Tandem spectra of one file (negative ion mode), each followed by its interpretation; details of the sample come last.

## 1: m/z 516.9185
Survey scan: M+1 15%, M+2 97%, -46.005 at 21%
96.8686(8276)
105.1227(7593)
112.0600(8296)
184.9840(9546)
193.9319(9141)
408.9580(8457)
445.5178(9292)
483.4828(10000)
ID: Likely inorganic or metal-containing ion. Estimated probability 0.65. Elutes at 358 s. CE 30.

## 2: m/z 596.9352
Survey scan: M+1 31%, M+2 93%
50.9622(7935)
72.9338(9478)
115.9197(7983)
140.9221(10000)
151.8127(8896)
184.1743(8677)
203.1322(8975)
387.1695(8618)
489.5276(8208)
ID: Likely inorganic or metal-containing ion. Estimated probability 0.65. Elutes at 359 s. CE 30.

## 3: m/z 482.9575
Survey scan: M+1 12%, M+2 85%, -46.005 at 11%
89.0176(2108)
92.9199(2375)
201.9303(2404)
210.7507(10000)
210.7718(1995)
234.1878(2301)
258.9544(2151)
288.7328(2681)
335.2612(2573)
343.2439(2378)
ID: Likely inorganic or metal-containing ion. Estimated probability 0.65. Elutes at 359 s. CE 30.

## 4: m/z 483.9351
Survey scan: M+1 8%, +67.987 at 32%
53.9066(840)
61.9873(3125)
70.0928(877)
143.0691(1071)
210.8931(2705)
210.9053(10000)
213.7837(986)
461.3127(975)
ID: Likely inorganic or metal-containing ion. Estimated probability 0.65. Elutes at 360 s. CE 30.

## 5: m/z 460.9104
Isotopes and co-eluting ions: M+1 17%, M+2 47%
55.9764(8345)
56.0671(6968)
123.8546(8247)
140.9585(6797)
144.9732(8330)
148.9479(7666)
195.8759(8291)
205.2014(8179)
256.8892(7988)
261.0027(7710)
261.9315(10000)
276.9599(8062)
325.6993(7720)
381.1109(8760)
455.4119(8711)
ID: Likely inorganic or metal-containing ion. Estimated probability 0.65. Elutes at 360 s. CE 30.

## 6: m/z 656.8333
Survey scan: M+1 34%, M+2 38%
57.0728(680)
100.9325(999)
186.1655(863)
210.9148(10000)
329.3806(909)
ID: Likely inorganic or metal-containing ion. Estimated probability 0.65. Elutes at 360 s. CE 30.

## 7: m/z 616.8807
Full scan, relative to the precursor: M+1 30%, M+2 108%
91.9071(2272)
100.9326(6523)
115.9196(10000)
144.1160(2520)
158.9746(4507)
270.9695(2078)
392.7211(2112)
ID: Likely inorganic or metal-containing ion. Estimated probability 0.65. Elutes at 361 s. CE 30.

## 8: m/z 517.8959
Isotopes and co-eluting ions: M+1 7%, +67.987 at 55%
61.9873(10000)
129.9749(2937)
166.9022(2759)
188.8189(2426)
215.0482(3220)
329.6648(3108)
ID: Likely inorganic or metal-containing ion. Estimated probability 0.65. Elutes at 361 s. CE 30.

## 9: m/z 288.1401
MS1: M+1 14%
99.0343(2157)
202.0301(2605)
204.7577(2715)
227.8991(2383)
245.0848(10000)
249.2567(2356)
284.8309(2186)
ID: Formula candidates: C20H18NO- (score 0.16, explains 25%). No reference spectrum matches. Elutes at 362 s. CE 30.

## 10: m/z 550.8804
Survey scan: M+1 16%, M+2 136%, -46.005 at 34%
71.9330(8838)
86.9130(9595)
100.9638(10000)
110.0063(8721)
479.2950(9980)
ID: Likely inorganic or metal-containing ion. Estimated probability 0.65. Elutes at 362 s. CE 30.

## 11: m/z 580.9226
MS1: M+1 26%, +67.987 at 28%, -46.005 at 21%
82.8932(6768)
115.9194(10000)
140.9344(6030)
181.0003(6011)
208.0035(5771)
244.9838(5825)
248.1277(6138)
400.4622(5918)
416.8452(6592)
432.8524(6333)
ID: Likely inorganic or metal-containing ion. Estimated probability 0.65. Elutes at 362 s. CE 30.

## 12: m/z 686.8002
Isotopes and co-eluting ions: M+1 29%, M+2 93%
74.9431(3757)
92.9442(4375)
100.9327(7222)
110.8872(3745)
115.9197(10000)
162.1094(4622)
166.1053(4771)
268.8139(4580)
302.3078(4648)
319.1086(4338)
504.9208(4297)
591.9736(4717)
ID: Likely inorganic or metal-containing ion. Estimated probability 0.65. Elutes at 362 s. CE 30.

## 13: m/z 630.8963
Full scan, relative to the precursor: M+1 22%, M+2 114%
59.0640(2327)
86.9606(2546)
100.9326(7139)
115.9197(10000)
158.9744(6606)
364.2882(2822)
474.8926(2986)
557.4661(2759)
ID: Likely inorganic or metal-containing ion. Estimated probability 0.65. Elutes at 364 s. CE 30.

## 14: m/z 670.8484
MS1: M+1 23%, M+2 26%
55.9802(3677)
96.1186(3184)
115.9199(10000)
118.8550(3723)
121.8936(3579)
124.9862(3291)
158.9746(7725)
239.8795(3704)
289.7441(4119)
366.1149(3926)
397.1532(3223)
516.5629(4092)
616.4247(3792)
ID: Likely inorganic or metal-containing ion. Estimated probability 0.65. Elutes at 365 s. CE 30.

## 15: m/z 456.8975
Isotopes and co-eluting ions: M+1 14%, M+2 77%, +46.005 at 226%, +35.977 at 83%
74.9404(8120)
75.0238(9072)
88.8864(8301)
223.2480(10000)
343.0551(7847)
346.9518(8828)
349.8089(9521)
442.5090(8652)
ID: Likely inorganic or metal-containing ion. Estimated probability 0.65. Elutes at 365 s. CE 30.

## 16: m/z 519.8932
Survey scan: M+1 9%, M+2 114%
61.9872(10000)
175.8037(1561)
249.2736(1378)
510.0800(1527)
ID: Likely inorganic or metal-containing ion. Estimated probability 0.65. Elutes at 366 s. CE 30.

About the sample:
Mass spectrometer: Thermo Q Exactive HF-X Orbitrap
Preparation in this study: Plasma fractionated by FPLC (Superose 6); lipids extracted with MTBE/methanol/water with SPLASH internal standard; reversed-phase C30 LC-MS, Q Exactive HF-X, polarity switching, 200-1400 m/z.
Sample metadata: method: reversed phase C30, polarity switching; run type: pooled QC; material: Blood (plasma); sample source: Plasma VLDL Fraction; sec fraction: QC Pool
Project: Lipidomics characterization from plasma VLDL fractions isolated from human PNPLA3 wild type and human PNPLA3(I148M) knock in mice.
